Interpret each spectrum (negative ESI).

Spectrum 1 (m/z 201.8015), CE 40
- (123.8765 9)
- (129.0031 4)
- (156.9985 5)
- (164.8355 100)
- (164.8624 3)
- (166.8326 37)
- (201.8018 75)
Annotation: Reads as inorganic or metal-containing ion. It comes off at 23 s.

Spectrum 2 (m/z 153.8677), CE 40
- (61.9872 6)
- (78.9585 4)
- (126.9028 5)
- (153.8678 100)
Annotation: Reads as inorganic or metal-containing ion. It comes off at 23 s.

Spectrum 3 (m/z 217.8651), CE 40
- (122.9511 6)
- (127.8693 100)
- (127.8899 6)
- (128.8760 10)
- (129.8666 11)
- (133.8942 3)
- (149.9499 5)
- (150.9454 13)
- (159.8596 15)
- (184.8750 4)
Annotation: Reads as inorganic or metal-containing ion. It comes off at 24 s.

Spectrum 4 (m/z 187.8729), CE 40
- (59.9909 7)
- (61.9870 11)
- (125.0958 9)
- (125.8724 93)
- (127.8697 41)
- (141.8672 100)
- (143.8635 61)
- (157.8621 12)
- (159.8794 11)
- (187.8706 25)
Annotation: Reads as inorganic or metal-containing ion. It comes off at 24 s.

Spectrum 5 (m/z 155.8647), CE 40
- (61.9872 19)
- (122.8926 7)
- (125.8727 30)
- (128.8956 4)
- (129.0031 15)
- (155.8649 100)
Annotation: Reads as inorganic or metal-containing ion. It comes off at 24 s.

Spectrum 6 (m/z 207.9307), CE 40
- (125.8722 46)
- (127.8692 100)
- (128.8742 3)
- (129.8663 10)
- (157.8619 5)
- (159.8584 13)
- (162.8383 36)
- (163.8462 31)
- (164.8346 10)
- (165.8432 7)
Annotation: Reads as inorganic or metal-containing ion. The spectrum may be mixed. It comes off at 24 s.

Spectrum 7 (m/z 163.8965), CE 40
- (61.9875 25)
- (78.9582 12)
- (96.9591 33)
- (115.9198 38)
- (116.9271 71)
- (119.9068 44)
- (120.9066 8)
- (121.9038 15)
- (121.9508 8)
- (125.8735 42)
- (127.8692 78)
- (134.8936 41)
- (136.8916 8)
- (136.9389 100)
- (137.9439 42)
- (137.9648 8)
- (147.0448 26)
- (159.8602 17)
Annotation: Reads as inorganic or metal-containing ion. It comes off at 24 s.

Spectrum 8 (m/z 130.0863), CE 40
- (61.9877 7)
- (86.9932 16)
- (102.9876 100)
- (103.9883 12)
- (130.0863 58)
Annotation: Ion formula probably C6H12NO2-. Much of the strong signal is not assigned to this ion. It comes off at 24 s.

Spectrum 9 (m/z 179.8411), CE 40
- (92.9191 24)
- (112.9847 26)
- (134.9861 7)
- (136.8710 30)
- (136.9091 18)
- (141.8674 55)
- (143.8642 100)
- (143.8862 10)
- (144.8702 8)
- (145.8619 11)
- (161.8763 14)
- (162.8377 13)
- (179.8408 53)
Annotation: Reads as inorganic or metal-containing ion. It comes off at 24 s.

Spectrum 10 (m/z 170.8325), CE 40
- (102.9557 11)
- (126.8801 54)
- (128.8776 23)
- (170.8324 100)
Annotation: Reads as inorganic or metal-containing ion. This scan alone may not settle the call. It comes off at 24 s.

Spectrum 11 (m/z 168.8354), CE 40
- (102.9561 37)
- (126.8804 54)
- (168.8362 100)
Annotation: Reads as inorganic or metal-containing ion. This scan alone may not settle the call. It comes off at 25 s.

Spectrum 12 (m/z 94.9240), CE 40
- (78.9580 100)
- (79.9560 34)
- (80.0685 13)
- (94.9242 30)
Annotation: Reads as inorganic or metal-containing ion. It comes off at 25 s.

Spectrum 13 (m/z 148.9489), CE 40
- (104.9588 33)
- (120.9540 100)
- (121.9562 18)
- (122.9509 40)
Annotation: Reads as inorganic or metal-containing ion. This scan alone may not settle the call. It comes off at 26 s.

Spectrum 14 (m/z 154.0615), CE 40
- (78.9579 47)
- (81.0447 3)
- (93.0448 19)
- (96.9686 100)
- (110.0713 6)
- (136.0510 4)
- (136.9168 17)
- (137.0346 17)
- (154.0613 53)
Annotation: Ion formula C6H8N3O2-; adduct and structure open. Much of the strong signal is not assigned to this ion. It comes off at 26 s.

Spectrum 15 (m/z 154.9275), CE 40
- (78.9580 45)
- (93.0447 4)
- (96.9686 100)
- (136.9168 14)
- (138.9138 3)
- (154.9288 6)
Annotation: Reads as inorganic or metal-containing ion. It comes off at 27 s.

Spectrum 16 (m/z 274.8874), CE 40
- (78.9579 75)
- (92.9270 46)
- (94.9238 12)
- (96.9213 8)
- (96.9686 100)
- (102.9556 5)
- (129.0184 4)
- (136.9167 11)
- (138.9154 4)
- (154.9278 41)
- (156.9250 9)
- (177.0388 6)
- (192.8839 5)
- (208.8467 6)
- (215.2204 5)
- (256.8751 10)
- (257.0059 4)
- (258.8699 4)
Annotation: Reads as inorganic or metal-containing ion. The spectrum may be mixed. It comes off at 27 s.

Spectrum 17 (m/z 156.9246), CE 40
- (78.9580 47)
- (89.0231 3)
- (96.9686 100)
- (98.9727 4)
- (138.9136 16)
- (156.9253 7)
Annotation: Reads as inorganic or metal-containing ion. It comes off at 27 s.

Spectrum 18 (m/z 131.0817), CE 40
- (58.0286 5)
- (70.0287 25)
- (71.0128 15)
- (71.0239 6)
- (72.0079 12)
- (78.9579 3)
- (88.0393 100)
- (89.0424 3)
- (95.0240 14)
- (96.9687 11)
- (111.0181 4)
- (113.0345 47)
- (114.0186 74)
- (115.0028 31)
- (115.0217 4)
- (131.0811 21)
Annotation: No confident match or formula. The spectrum may be mixed. It comes off at 28 s.

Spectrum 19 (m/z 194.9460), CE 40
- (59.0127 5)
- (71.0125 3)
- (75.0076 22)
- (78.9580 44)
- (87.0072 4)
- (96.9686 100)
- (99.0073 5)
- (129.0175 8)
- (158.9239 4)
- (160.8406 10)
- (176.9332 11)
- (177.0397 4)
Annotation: Reads as salt cluster ion (C2H5O6PK-). It comes off at 28 s.

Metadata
Sample origin: Homo sapiens
Acquired on: Thermo Q Exactive HF-X Orbitrap
Strain: SNU-668 Erastin-resistant
Genotype: ESRP1 knockdown (shRNA)
Material: gastric cancer cells
Method: negative ion mode
Run details: treatment: Knockout; chromatography: Reversed phase; ACQUITY UPLC HSS T3 (100 x 2.1 mm, 1.8 µm)
Study: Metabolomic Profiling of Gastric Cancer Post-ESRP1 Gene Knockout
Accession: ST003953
